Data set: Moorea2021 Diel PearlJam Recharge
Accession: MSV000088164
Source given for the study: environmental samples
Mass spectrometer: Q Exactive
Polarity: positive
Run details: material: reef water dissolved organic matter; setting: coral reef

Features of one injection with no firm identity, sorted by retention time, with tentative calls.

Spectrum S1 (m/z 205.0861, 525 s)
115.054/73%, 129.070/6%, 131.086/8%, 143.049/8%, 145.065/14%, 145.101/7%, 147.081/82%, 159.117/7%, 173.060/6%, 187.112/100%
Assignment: Composition C12H13O3+; not identified further.
Fragment ions: 115.054 C9H7+; 129.070 C10H9+; 131.086 C10H11+; 143.049 C10H7O+; 145.065 C10H9O+; 147.081 C10H11O+; 173.060 C11H9O2+

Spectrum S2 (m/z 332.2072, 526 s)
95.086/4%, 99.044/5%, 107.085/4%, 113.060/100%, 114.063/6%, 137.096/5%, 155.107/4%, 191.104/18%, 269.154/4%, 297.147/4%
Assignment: Ion formula probably C16H30NO6+. This scan alone may not settle the call.
Fragment ions: 99.044 C5H7O2+; 113.060 C6H9O2+; 137.096 C9H13O+; 155.107 C9H15O2+

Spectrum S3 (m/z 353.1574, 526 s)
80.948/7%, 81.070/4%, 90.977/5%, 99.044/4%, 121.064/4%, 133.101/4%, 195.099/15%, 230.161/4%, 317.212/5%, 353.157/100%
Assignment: Ion formula probably C16H26NaO7+.
Fragment ions: 81.070 C6H9+; 99.044 C5H7O2+; 121.064 C8H9O+; 133.101 C10H13+; 195.099 C9H16NaO3+; 353.157 precursor

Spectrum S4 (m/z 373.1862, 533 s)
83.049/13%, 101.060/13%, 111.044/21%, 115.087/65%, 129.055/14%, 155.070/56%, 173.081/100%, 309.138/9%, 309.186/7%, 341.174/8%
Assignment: By mass alone: 173.081 C8H13O4+, 155.070 C8H11O3+, 129.055 C6H9O3+, 115.087 C5H11N2O+, 111.044 C6H7O2+, 101.060 C5H9O2+, 83.049 C5H7O+.

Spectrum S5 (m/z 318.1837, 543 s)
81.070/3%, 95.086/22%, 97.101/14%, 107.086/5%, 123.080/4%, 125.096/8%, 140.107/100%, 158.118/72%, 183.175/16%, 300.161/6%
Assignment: By mass alone: 158.118 C8H16NO2+, 140.107 C8H14NO+, 125.096 C8H13O+, 107.086 C8H11+, 97.101 C7H13+, 95.086 C7H11+.

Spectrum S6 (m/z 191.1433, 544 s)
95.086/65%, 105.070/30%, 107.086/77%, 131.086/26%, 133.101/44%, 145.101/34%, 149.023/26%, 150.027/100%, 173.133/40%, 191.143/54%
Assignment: Composition C13H19O+; not identified further.
Fragment ions: 95.086 C7H11+; 105.070 C8H9+; 107.086 C8H11+; 131.086 C10H11+; 133.101 C10H13+; 145.101 C11H13+; 173.133 C13H17+; 191.143 precursor

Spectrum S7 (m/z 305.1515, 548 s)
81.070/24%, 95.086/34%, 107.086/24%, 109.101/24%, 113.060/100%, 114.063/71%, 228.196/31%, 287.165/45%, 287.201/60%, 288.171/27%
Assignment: C16H26KO3+; most likely C16H26O3 as [M+K]+. No structure assigned. Another ion of the same compound would help confirm this.
Fragment ions: 81.070 C6H9+; 95.086 C7H11+; 107.086 C8H11+; 109.101 C8H13+; 113.060 C6H9O2+

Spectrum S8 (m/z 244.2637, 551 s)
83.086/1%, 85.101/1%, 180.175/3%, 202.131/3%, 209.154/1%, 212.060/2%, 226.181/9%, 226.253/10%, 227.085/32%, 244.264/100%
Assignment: Ion formula probably C15H34NO+. The call may need more than this one scan.

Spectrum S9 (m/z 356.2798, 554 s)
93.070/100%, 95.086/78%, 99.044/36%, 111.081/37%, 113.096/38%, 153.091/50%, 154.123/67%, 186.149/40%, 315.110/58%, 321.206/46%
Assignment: Ion formula probably C20H38NO4+.
Fragment ions: 93.070 C7H9+; 95.086 C7H11+; 99.044 C5H7O2+; 111.081 C7H11O+; 113.096 C7H13O+; 153.091 C9H13O2+; 154.123 C9H16NO+; 186.149 C10H20NO2+

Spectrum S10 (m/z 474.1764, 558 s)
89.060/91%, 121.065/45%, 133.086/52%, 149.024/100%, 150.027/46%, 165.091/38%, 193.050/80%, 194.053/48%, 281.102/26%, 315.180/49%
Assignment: By mass alone: 133.086 C6H13O3+, 121.065 C8H9O+, 89.060 C4H9O2+.

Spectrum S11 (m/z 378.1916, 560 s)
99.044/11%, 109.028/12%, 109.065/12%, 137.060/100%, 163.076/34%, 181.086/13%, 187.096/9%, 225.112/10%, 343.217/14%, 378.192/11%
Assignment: [M+NH4]+ of C20H24O6; best candidate, uncertain: Dibenzo-18-crown-6, c1ccc2c(c1)OCCOCCOc1ccccc1OCCOCCO2.
Chance of each structure for C20H24O6 [M+NH4]+: Dibenzo-18-crown-6, c1ccc2c(c1)OCCOCCOc1ccccc1OCCOCCO2: 0.63; c1ccc2c(c1)OCCOCCOCCOc1ccccc1OCCO2: 0.07; none of these: 0.30
Fragment ions: 99.044 C5H7O2+; 109.028 C6H5O2+; 109.065 C7H9O+; 137.060 C8H9O2+; 163.076 C10H11O2+; 181.086 C10H13O3+; 187.096 C9H15O4+; 225.112 C12H17O4+; 378.192 precursor

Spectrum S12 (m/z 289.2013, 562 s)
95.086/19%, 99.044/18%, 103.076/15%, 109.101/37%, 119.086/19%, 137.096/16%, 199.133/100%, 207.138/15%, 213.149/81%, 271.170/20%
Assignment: C15H29O5+; most likely C15H28O5 as [M+H]+. No structure assigned.
Fragment ions: 95.086 C7H11+; 99.044 C5H7O2+; 103.076 C5H11O2+; 109.101 C8H13+; 119.086 C9H11+; 137.096 C9H13O+; 199.133 C11H19O3+; 207.138 C13H19O2+; 213.149 C12H21O3+

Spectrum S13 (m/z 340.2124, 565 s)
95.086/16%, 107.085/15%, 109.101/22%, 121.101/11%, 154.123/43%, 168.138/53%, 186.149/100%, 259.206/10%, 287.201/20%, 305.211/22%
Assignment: Ion formula probably C18H30NO5+. This scan alone may not settle the call.
Fragment ions: 95.086 C7H11+; 107.085 C8H11+; 109.101 C8H13+; 121.101 C9H13+; 154.123 C9H16NO+; 168.138 C10H18NO+; 186.149 C10H20NO2+

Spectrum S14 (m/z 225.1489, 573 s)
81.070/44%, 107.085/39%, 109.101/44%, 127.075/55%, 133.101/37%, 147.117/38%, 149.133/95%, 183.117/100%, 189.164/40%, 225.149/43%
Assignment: Composition C13H21O3+; not identified further.
Fragment ions: 81.070 C6H9+; 107.085 C8H11+; 109.101 C8H13+; 127.075 C7H11O2+; 133.101 C10H13+; 147.117 C11H15+; 149.133 C11H17+; 225.149 precursor

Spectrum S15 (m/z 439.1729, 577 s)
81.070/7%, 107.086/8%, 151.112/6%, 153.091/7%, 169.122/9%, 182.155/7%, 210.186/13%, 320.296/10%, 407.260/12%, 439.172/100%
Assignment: Ion formula probably C23H28NaO7+. This scan alone may not settle the call.
Fragment ions: 81.070 C6H9+; 107.086 C8H11+; 151.112 C10H15O+; 153.091 C9H13O2+; 169.122 C10H17O2+; 439.172 precursor
